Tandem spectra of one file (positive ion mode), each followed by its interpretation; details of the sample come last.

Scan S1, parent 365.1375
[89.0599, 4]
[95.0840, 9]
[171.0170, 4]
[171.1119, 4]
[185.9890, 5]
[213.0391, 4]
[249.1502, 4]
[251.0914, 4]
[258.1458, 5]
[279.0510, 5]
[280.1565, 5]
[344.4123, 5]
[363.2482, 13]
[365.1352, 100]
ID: Best ion formula, uncertain: C20H22NaO5+. A better scan would help confirm this. RT = 301 s

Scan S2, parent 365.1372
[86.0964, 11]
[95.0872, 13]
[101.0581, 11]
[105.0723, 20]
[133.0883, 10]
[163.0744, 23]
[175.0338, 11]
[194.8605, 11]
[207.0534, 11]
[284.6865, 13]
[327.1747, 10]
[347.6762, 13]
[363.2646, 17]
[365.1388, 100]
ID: By mass alone: 95.0872 C7H11+, 86.0964 C5H12N+. RT = 302 s

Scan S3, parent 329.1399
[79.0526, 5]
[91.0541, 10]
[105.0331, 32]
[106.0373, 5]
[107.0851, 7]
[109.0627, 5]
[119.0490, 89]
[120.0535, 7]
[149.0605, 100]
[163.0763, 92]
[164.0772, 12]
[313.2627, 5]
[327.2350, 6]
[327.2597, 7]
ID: [M+H]+ of C19H20O5; best candidate, uncertain: 2-(2-benzoyloxyethoxy)ethyl 4-methylbenzoate, Cc1ccc(C(=O)OCCOCCOC(=O)c2ccccc2)cc1. Likely class: Benzene and substituted derivatives. Confidence 0.58. RT = 303 s.
Peaks:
  91.0541 C7H7+
  105.0331 C7H5O+
  107.0851 C8H11+
  119.0490 C8H7O+
  149.0605 C9H9O2+
  163.0763 C10H11O2+
Chance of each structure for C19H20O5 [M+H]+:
  2-(2-benzoyloxyethoxy)ethyl 4-methylbenzoate, Cc1ccc(C(=O)OCCOCCOC(=O)c2ccccc2)cc1 (0.58)
  not listed (0.42)

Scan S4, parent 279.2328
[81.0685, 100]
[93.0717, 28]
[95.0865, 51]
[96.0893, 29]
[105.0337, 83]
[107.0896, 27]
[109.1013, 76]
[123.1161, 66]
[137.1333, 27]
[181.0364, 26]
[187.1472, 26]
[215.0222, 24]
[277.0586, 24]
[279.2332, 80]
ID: Composition C18H31O2+; not identified further. RT = 307 s

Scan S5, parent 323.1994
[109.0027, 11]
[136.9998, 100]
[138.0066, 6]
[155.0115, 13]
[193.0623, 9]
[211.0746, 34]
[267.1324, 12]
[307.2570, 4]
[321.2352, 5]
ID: [M+H]+ of C15H31O5P, probably butyl 3-dibutoxyphosphorylpropanoate, CCCCOC(=O)CCP(=O)(OCCCC)OCCCC. Likely class: Organic phosphonic acids and derivatives. Confidence 0.71. RT = 308 s.
Peaks:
  136.9998 C3H6O4P+
  155.0115 C3H8O5P+
  193.0623 C7H14O4P+
  211.0746 C7H16O5P+
Chance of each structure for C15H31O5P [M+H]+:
  butyl 3-dibutoxyphosphorylpropanoate, CCCCOC(=O)CCP(=O)(OCCCC)OCCCC (0.71)
  not listed (0.29)

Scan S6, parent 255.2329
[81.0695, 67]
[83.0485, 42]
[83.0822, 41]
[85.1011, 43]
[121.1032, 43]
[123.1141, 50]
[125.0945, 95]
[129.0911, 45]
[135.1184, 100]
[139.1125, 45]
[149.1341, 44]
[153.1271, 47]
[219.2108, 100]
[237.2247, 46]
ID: Composition C16H31O2+; not identified further. RT = 309 s

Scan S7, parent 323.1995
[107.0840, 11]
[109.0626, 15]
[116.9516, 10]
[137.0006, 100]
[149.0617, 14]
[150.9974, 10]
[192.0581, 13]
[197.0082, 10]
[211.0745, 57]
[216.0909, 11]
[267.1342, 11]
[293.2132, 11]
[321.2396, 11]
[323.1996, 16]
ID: [M+H]+ of C15H31O5P; best candidate, uncertain: butyl 3-dibutoxyphosphorylpropanoate, CCCCOC(=O)CCP(=O)(OCCCC)OCCCC. Likely class: Organic phosphonic acids and derivatives. A better scan would help confirm this. Confidence 0.68. RT = 310 s.
Peaks:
  137.0006 C3H6O4P+
  211.0745 C7H16O5P+
  323.1996 C15H32O5P+ precursor
Chance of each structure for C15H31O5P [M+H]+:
  butyl 3-dibutoxyphosphorylpropanoate, CCCCOC(=O)CCP(=O)(OCCCC)OCCCC (0.68)
  not listed (0.32)

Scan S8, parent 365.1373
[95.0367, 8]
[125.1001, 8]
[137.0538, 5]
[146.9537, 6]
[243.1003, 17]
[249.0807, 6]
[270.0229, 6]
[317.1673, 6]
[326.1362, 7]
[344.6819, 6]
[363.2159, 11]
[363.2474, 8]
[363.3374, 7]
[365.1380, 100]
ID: Composition C20H22NaO5+; not identified further. This ion alone may not settle the call. RT = 312 s

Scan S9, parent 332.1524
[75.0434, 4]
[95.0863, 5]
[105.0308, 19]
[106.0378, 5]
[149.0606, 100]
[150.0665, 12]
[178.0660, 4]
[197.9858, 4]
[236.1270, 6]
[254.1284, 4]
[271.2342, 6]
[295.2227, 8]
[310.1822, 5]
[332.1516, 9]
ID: [M+NH4]+ of C18H18O5, probably Diethylene glycol dibenzoate, O=C(OCCOCCOC(=O)c1ccccc1)c1ccccc1. Likely class: Benzene and substituted derivatives. A better scan would help confirm this. Confidence 0.90. RT = 313 s.
Peaks:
  75.0434 C3H7O2+
  95.0863 C7H11+
  149.0606 C9H9O2+ (*CCOC(=O)c1ccccc1)
  178.0660 C13H8N+
  236.1270 C13H18NO3+
  332.1516 C18H22NO5+ precursor
Chance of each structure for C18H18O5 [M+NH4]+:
  Diethylene glycol dibenzoate, O=C(OCCOCCOC(=O)c1ccccc1)c1ccccc1 (0.90)
  not listed (0.10)

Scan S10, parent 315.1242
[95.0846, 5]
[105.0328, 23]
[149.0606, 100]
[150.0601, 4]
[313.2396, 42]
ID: [M+H]+ of C18H18O5, probably Diethylene glycol dibenzoate, O=C(OCCOCCOC(=O)c1ccccc1)c1ccccc1. Confidence 0.83. RT = 313 s.
Peaks:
  95.0846 C7H11+
  105.0328 C7H5O+ benzoyl
  149.0606 C9H9O2+ (*CCOC(=O)c1ccccc1)
Chance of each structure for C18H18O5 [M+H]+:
  Diethylene glycol dibenzoate, O=C(OCCOCCOC(=O)c1ccccc1)c1ccccc1 (0.83)
  not listed (0.17)

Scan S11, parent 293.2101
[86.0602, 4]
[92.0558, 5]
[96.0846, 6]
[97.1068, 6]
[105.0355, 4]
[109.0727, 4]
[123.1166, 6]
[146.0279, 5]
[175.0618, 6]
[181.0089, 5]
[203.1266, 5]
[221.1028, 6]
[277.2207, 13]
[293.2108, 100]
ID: Composition C16H30NaO3+; not identified further. This ion alone may not settle the call. RT = 319 s

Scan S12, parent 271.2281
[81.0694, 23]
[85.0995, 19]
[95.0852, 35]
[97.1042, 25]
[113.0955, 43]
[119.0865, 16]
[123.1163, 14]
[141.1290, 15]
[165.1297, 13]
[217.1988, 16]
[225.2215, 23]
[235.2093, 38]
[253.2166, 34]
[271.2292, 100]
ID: Composition C16H31O3+; not identified further. RT = 322 s

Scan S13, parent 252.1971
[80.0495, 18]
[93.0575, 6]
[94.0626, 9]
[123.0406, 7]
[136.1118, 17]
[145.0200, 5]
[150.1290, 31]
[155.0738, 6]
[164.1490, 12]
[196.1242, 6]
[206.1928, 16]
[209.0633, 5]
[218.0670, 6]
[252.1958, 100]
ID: Composition C15H26NO2+; not identified further. RT = 323 s

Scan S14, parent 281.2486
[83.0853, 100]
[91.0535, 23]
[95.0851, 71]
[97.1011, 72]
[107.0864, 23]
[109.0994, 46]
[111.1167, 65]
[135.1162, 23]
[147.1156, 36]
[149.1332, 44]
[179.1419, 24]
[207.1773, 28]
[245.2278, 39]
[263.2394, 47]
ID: Composition C18H33O2+; not identified further. Likely class: Fatty Acyls. Confidence 1.00. RT = 329 s.
Peaks:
  83.0853 C6H11+
  91.0535 C7H7+
  95.0851 C7H11+
  97.1011 C7H13+
  107.0864 C8H11+
  111.1167 C8H15+
  135.1162 C10H15+
  149.1332 C11H17+
  245.2278 C18H29+
  263.2394 C18H31O+

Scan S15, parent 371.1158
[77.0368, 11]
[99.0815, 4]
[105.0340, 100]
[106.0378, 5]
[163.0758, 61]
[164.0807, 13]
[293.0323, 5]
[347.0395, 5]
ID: Best ion formula, uncertain: C20H19O7+. A better scan would help confirm this. Confidence 0.76. RT = 331 s.
Peaks:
  99.0815 C6H11O+
  105.0340 C7H5O+
  163.0758 C10H11O2+

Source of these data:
Species: Homo sapiens
Acquired on: maXis
Clinical group: rotavirus vaccine responder
Material: stool
Extract: 90% ethanol
Treatment: antibiotic use: Never
Cesarean delivery: No
Title: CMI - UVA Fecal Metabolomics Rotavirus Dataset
